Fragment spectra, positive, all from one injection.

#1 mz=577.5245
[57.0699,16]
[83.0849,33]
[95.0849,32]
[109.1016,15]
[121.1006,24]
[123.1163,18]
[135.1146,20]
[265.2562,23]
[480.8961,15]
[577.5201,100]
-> Tentative composition C37H69O4+. Retention time: 14.9 min.

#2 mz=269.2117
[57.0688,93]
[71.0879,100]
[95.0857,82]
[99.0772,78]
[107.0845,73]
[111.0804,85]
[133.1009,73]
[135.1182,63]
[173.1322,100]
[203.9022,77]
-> Composition C16H29O3+; not identified further. Retention time: 15.0 min.

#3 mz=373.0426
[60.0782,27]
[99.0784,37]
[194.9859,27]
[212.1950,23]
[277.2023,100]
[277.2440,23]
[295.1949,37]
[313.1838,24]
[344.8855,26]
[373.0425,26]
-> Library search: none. No formula scored well. Retention time: 15.0 min.

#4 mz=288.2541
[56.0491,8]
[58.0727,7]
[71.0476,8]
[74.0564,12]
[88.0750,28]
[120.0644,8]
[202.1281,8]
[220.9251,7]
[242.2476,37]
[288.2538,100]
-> C16H34NO3+; most likely C16H33NO3 as [M+H]+. No structure assigned. Retention time: 15.0 min.

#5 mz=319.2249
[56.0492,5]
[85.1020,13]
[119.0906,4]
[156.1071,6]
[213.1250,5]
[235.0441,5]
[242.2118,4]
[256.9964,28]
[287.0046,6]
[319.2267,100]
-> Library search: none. No formula scored well. Retention time: 15.0 min.

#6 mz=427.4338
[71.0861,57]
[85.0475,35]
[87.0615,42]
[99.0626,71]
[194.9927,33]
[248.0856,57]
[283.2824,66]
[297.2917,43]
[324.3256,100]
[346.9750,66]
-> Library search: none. No formula scored well. Retention time: 15.0 min.

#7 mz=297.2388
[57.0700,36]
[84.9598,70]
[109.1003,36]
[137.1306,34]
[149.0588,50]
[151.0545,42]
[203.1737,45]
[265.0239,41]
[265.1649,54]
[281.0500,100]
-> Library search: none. No formula scored well. Retention time: 15.0 min.

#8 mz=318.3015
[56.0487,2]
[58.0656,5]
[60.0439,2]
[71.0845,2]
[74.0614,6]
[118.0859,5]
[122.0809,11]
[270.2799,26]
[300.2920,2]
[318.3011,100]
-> [M+H]+ of C18H39NO3; a weak lead is N,N-bis(2-hydroxyethyl)tetradecan-1-amine oxide, CCCCCCCCCCCCCC[N+]([O-])(CCO)CCO or something close to it. Likely class: Organonitrogen compounds. Confidence 0.66. Retention time: 15.0 min.
Fragment ions: 56.0487: C3H6N+ | 58.0656: C3H8N+ | 60.0439: C2H6NO+ | 71.0845: C5H11+ | 74.0614: C3H8NO+ | 118.0859: C5H12NO2+ | 122.0809: C4H12NO3+ | 270.2799: C17H36NO+ (CH4O2 lost) | 300.2920: C18H38NO2+ (H2O lost) | 318.3011: precursor
Candidates for C18H39NO3 [M+H]+, with the chance of each: N,N-bis(2-hydroxyethyl)tetradecan-1-amine oxide, CCCCCCCCCCCCCC[N+]([O-])(CCO)CCO: 0.66 | not listed: 0.34

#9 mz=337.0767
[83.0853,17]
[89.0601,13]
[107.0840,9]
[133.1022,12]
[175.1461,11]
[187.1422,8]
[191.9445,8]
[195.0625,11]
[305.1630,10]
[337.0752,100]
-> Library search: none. No formula scored well. Retention time: 15.0 min.

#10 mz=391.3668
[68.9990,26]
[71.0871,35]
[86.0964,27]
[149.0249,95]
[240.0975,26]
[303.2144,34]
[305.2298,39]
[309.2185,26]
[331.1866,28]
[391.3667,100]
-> Tentative composition C23H48N2NaO+. Another ion of the same compound would help confirm this. Retention time: 15.0 min.

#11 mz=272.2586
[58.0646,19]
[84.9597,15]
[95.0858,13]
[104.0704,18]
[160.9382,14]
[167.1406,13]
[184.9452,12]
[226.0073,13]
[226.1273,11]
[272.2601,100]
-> Tentative composition C16H34NO2+. Retention time: 15.0 min.

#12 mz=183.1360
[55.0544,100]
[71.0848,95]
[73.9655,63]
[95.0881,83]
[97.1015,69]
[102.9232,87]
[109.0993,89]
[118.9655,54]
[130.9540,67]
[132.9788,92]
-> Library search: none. No formula scored well. Retention time: 15.1 min.

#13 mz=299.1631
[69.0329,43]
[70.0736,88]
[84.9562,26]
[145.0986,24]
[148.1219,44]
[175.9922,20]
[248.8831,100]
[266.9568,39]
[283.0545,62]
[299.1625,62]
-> Composition C17H24NaO3+; not identified further. Another ion of the same compound would help confirm this. Retention time: 15.1 min.

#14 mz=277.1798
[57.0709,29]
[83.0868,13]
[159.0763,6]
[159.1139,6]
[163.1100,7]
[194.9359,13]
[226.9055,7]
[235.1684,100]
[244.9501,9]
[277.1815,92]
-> Tentative composition C17H25O3+. Confidence 0.60. Retention time: 15.1 min.
Fragment ions: 57.0709: C4H9+ | 83.0868: C6H11+ | 235.1684: C15H23O2+ (C2H2O lost) | 277.1815: precursor

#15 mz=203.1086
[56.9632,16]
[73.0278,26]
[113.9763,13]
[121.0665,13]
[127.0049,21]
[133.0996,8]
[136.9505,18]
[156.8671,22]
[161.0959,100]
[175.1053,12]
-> Tentative composition C13H15O2+. Confidence 0.64. Retention time: 15.1 min.
Fragment ions: 73.0278: C3H5O2+ | 161.0959: C11H13O+ (C2H2O lost)
Candidates for C13H14O2 [M+H]+, with the chance of each: octadecanoyl-[ACP], C=C(C)C1Cc2cc(C(C)=O)ccc2O1: 0.36 | not listed: 0.64

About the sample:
Instrument: 6545 Q-TOF LC/MS
Run type: blank
Title: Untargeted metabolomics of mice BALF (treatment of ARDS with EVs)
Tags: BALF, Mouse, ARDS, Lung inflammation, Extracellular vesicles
